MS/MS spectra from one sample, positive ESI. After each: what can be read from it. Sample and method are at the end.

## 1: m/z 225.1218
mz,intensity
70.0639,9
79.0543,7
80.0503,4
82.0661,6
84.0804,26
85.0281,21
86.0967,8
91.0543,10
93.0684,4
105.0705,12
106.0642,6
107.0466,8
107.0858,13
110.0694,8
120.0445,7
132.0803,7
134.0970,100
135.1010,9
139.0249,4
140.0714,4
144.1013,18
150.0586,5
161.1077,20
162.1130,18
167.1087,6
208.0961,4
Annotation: Ion formula probably C11H17N2O3+. This scan alone may not settle the call. It comes off at 3.1 min.
Peak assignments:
- 70.0639 C4H8N+
- 79.0543 C6H7+
- 80.0503 C5H6N+
- 82.0661 C5H8N+
- 84.0804 C5H10N+
- 85.0281 C4H5O2+
- 86.0967 C5H12N+
- 91.0543 C7H7+
- 93.0684 C7H9+
- 105.0705 C8H9+
- 106.0642 C7H8N+
- 107.0466 C2H7N2O3+
- 107.0858 C8H11+
- 120.0445 C7H6NO+
- 132.0803 C9H10N+ (C2H7NO3 lost)
- 134.0970 C9H12N+ (C2H5NO3 lost)
- 140.0714 C7H10NO2+ (C4H7NO lost)
- 144.1013 C7H14NO2+ (C4H3NO lost)
- 161.1077 C10H13N2+ (CH2O2 + H2O lost)
- 167.1087 C10H15O2+ (CH2N2O lost)
- 208.0961 C11H14NO3+ (NH3 lost)

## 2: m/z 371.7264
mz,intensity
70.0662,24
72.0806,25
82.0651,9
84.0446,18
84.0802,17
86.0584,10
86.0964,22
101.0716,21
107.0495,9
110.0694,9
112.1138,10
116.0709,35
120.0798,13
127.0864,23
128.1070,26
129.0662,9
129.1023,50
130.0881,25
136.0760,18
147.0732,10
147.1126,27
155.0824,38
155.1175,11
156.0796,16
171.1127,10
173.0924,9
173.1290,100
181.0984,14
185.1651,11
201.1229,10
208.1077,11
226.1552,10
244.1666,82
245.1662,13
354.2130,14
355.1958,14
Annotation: Small ions: 130.0881 C6H12NO2+, 116.0709 C5H10NO2+, 112.1138 C7H14N+, 101.0716 C4H9N2O+, 86.0964 C5H12N+, 86.0584 C4H8NO+, 84.0802 C5H10N+, 72.0806 C4H10N+, 70.0662 C4H8N+. Commonly read as 86.0964 (leucine or isoleucine immonium), 84.0802 (lysine or pipecolate immonium), 70.0662 (proline immonium), though other structures fit. It comes off at 3.1 min.

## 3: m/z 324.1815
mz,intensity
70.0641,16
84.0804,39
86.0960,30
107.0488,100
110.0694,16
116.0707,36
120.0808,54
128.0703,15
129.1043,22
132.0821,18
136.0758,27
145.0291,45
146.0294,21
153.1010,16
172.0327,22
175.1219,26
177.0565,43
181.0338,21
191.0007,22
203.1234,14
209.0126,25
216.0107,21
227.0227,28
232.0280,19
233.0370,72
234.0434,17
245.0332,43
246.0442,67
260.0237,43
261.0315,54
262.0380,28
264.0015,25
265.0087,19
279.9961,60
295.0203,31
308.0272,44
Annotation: Ion C17H26NO5+, likely [M+H]+ of C17H25NO5; structure open. Some main peaks are unassigned, so the spectrum may be mixed. It comes off at 3.1 min.

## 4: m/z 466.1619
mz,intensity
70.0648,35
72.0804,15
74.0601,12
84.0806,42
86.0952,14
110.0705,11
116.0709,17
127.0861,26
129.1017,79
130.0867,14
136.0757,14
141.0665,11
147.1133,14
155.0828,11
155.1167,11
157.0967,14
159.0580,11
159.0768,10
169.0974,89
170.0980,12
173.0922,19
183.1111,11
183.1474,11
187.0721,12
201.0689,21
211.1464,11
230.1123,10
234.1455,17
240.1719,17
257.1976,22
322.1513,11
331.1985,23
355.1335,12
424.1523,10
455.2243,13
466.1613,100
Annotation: Neutral losses: C2H2O to 424.1523. Small ions: 116.0709 C5H10NO2+, 86.0952 C5H12N+, 84.0806 C5H10N+, 74.0601 C3H8NO+, 72.0804 C4H10N+, 70.0648 C4H8N+. Commonly read as 86.0952 (leucine or isoleucine immonium), 84.0806 (lysine or pipecolate immonium), 70.0648 (proline immonium), though other structures fit. It comes off at 3.1 min.

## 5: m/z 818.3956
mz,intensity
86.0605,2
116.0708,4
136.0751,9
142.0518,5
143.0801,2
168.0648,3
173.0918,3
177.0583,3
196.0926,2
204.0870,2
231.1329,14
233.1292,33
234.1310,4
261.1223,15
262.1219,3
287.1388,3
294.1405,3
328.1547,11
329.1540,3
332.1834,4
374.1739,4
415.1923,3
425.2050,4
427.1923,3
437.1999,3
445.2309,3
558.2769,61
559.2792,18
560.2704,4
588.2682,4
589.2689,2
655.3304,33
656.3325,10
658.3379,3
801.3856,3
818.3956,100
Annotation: Ion formula probably C38H56N7O13+. It comes off at 3.2 min.
Peak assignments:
- 116.0708 C5H10NO2+
- 136.0751 C8H10NO+
- 142.0518 C6H8NO3+
- 173.0918 C7H13N2O3+
- 231.1329 C10H19N2O4+
- 233.1292 C13H17N2O2+
- 294.1405 C9H20N5O6+
- 818.3956 C38H56N7O13+ (precursor)

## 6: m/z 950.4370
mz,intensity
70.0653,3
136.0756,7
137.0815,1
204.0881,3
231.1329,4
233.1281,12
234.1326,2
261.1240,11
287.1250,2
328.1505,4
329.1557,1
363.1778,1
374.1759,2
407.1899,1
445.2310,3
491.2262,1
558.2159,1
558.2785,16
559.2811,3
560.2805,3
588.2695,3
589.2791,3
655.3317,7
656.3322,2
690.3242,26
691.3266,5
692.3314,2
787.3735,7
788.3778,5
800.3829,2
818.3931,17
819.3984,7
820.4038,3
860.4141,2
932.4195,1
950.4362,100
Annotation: Neutral losses: C5H8O4 to 818.3931, C6H10O5 to 788.3778. Small ions: 70.0653 C4H8N+. It comes off at 3.2 min.

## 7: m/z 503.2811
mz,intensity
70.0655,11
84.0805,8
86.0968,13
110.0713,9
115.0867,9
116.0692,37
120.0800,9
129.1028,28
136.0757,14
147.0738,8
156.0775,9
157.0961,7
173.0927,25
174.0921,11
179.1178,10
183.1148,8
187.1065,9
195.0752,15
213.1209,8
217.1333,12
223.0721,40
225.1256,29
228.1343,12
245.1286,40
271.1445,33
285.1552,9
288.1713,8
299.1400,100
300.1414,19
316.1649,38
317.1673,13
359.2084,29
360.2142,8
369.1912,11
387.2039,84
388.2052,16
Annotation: Ion formula probably C21H39N6O8+. Another ion of the same compound would help confirm this. It comes off at 3.2 min.
Peak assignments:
- 70.0655 C4H8N+
- 84.0805 C5H10N+
- 86.0968 C5H12N+
- 110.0713 C5H8N3+
- 115.0867 C5H11N2O+
- 120.0800 C8H10N+
- 129.1028 C6H13N2O+
- 136.0757 C8H10NO+
- 156.0775 C6H10N3O2+
- 173.0927 C7H13N2O3+
- 174.0921 C11H12NO+
- 179.1178 C10H15N2O+
- 183.1148 C9H15N2O2+
- 213.1209 C5H17N4O5+
- 217.1333 C13H17N2O+
- 228.1343 C10H18N3O3+
- 245.1286 C14H17N2O2+
- 271.1445 C16H19N2O2+
- 316.1649 C12H22N5O5+

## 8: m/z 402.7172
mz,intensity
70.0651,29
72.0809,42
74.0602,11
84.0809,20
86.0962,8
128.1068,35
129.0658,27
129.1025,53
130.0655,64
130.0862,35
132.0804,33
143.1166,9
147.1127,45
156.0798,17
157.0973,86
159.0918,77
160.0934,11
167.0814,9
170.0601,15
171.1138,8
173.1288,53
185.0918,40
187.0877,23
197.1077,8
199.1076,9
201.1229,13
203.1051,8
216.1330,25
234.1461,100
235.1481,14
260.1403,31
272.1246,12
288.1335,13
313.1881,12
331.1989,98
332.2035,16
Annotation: Small ions: 86.0962 C5H12N+, 84.0809 C5H10N+, 74.0602 C3H8NO+, 72.0809 C4H10N+, 70.0651 C4H8N+. Commonly read as 84.0809 (lysine or pipecolate immonium), 70.0651 (proline immonium), though other structures fit. It comes off at 3.2 min.

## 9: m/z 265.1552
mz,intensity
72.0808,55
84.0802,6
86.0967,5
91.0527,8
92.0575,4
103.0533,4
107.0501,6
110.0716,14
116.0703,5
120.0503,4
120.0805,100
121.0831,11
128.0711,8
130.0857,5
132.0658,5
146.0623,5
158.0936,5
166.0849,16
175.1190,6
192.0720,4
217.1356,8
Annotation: Ion C14H21N2O3+, likely [M+H]+ of C14H20N2O3; structure open. It comes off at 3.3 min.
Ranked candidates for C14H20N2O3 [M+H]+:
- Valylphenylalanine, CC(C)C(N)C(=O)NC(Cc1ccccc1)C(=O)O: 0.10
- other: 0.90
Peak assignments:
- 72.0808 C4H10N+
- 84.0802 C5H10N+
- 86.0967 C5H12N+
- 91.0527 C7H7+
- 103.0533 C8H7+
- 107.0501 C7H7O+
- 116.0703 C5H10NO2+
- 120.0805 C8H10N+
- 128.0711 C6H10NO2+
- 130.0857 C6H12NO2+
- 132.0658 C5H10NO3+
- 166.0849 C9H12NO2+ (C5H9NO lost)
- 217.1356 C13H17N2O+ (CH4O2 lost)

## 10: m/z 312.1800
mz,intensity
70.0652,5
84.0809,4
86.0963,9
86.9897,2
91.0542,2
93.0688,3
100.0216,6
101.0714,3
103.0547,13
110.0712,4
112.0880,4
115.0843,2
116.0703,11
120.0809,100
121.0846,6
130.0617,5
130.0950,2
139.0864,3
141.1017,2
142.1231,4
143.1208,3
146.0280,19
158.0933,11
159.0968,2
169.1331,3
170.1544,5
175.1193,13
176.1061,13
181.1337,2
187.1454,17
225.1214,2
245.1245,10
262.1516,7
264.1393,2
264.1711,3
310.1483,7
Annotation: Small ions: 116.0703 C5H10NO2+, 86.0963 C5H12N+, 70.0652 C4H8N+. It comes off at 3.3 min.

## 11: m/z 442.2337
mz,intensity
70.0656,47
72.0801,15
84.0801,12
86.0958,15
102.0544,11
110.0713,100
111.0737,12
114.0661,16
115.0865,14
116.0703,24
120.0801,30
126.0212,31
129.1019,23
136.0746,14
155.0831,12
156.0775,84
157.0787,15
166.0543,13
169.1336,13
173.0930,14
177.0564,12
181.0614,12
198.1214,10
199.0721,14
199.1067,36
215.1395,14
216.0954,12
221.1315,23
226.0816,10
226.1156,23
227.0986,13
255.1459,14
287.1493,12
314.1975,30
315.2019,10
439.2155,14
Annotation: Candidate ion formulas, none certain: C24H32N3O5+, score 0.20. Small ions: 116.0703 C5H10NO2+, 115.0865 C5H11N2O+, 102.0544 C4H8NO2+, 86.0958 C5H12N+, 84.0801 C5H10N+, 72.0801 C4H10N+, 70.0656 C4H8N+. Commonly read as 70.0656 (proline immonium), though other structures fit. It comes off at 3.3 min.

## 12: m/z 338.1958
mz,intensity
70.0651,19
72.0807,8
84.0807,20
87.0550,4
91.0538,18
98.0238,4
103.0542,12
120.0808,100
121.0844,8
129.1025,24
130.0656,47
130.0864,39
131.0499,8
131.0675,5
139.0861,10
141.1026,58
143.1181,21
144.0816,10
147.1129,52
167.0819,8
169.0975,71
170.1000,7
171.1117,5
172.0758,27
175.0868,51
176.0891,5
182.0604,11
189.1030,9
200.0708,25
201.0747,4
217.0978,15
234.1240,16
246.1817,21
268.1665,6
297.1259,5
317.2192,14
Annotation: Small ions: 84.0807 C5H10N+, 72.0807 C4H10N+, 70.0651 C4H8N+. Commonly read as 84.0807 (lysine or pipecolate immonium), 70.0651 (proline immonium), though other structures fit. It comes off at 3.3 min.

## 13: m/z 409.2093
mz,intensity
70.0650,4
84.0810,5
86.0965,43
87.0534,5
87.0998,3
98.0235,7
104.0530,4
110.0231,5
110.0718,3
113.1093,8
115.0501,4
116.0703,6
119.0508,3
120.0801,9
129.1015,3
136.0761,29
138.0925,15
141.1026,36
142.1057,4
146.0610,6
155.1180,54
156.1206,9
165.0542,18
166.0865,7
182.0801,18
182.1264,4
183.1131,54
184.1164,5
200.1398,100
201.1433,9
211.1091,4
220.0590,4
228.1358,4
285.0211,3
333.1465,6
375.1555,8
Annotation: [M+H]+ of C19H28N4O6; a weak lead is Asn-Leu-Tyr, CC(C)CC(NC(=O)C(N)CC(N)=O)C(=O)NC(Cc1ccc(O)cc1)C(=O)O or something close to it. Class: Polypeptides. It comes off at 3.3 min.
Ranked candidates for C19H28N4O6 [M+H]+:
- Asn-Leu-Tyr, CC(C)CC(NC(=O)C(N)CC(N)=O)C(=O)NC(Cc1ccc(O)cc1)C(=O)O: 0.42
- Asn-Ile-Tyr, CCC(C)C(NC(=O)C(N)CC(N)=O)C(=O)NC(Cc1ccc(O)cc1)C(=O)O: 0.10
- other: 0.48
Peak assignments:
- 70.0650 C4H8N+
- 84.0810 C5H10N+
- 86.0965 C5H12N+
- 98.0235 C4H4NO2+
- 110.0231 C5H4NO2+
- 113.1093 C6H13N2+
- 116.0703 C5H10NO2+
- 120.0801 C8H10N+
- 136.0761 C8H10NO+
- 138.0925 C8H12NO+
- 141.1026 C7H13N2O+
- 146.0610 C9H8NO+
- 155.1180 C8H15N2O+
- 165.0542 C9H9O3+
- 166.0865 C9H12NO2+
- 183.1131 C9H15N2O2+
- 200.1398 C9H18N3O2+
- 228.1358 C10H18N3O3+
- 333.1465 C17H21N2O5+ (C2H8N2O lost)

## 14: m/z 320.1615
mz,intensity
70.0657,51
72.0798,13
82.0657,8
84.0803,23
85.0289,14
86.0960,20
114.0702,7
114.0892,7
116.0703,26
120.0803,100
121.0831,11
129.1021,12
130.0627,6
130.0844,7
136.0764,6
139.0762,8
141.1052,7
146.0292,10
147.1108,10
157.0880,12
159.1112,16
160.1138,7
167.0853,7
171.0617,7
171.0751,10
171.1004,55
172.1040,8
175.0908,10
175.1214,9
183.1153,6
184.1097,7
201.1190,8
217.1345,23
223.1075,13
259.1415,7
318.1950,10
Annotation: [M+H]+ of C16H21N3O4; a weak lead is Pro-Phe-Gly, O=C(O)CNC(=O)C(Cc1ccccc1)NC(=O)C1CCCN1 or something close to it. This scan alone may not settle the call. It comes off at 3.3 min.
Ranked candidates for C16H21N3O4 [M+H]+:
- Pro-Phe-Gly, O=C(O)CNC(=O)C(Cc1ccccc1)NC(=O)C1CCCN1: 0.70
- other: 0.30
Peak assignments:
- 70.0657 C4H8N+
- 72.0798 C4H10N+
- 82.0657 C5H8N+
- 84.0803 C5H10N+
- 85.0289 C4H5O2+
- 86.0960 C5H12N+
- 116.0703 C5H10NO2+
- 120.0803 C8H10N+
- 129.1021 C6H13N2O+
- 136.0764 C8H10NO+
- 139.0762 C8H11O2+
- 157.0880 C8H13O3+
- 167.0853 C13H11+
- 171.0751 C7H11N2O3+
- 184.1097 C8H14N3O2+
- 217.1345 C13H17N2O+
- 223.1075 C11H15N2O3+ (C5H7NO lost)

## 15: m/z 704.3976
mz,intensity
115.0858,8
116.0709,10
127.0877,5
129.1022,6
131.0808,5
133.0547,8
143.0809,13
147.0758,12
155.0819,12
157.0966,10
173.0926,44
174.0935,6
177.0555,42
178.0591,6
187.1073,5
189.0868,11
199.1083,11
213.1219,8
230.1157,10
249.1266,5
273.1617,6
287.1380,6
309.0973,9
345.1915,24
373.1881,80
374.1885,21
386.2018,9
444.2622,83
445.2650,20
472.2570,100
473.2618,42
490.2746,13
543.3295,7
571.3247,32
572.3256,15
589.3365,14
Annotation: Ion C32H55N7NaO9+, likely [M+Na]+ of C32H55N7O9; structure open. Another ion of the same compound would help confirm this. It comes off at 3.3 min.
Peak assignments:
- 115.0858 C5H11N2O+
- 116.0709 C5H10NO2+
- 127.0877 C6H11N2O+
- 129.1022 C6H13N2O+
- 131.0808 C5H11N2O2+
- 147.0758 C5H11N2O3+
- 177.0555 C10H9O3+

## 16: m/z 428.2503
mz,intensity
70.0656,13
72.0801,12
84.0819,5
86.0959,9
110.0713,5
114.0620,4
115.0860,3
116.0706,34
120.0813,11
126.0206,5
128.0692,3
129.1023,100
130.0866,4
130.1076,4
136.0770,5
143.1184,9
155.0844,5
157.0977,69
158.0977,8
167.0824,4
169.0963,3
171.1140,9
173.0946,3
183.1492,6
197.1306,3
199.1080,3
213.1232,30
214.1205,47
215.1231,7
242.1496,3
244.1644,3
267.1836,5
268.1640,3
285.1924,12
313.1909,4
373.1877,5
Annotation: [M+H]+ of C19H33N5O6; a weak lead is CC(C)C(NC(=O)CN)C(=O)NCC(=O)NC(C(=O)N1CCCC1C(=O)O)C(C)C or something close to it. It comes off at 3.4 min.
Ranked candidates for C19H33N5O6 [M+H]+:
- CC(C)C(NC(=O)CN)C(=O)NCC(=O)NC(C(=O)N1CCCC1C(=O)O)C(C)C: 0.58
- other: 0.42
Peak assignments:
- 70.0656 C4H8N+
- 72.0801 C4H10N+
- 84.0819 C5H10N+
- 86.0959 C5H12N+
- 110.0713 C5H8N3+
- 116.0706 C5H10NO2+
- 120.0813 C8H10N+
- 126.0206 C5H4NO3+
- 129.1023 C6H13N2O+
- 130.0866 C6H12NO2+
- 136.0770 C8H10NO+
- 143.1184 C7H15N2O+
- 155.0844 C12H11+
- 157.0977 C7H13N2O2+
- 158.0977 C11H12N+
- 171.1140 C8H15N2O2+
- 183.1492 C10H19N2O+
- 213.1232 C10H17N2O3+
- 285.1924 C13H25N4O3+

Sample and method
Sample origin: Acinonyx jubatus
MS platform: maXis
Study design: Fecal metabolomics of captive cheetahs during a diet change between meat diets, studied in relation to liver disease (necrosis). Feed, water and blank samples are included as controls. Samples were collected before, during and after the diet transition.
Health: healthy
Method: C18 positive ESI maXis
Material: feces
Treatment: original diet (Special Beef)
Dataset: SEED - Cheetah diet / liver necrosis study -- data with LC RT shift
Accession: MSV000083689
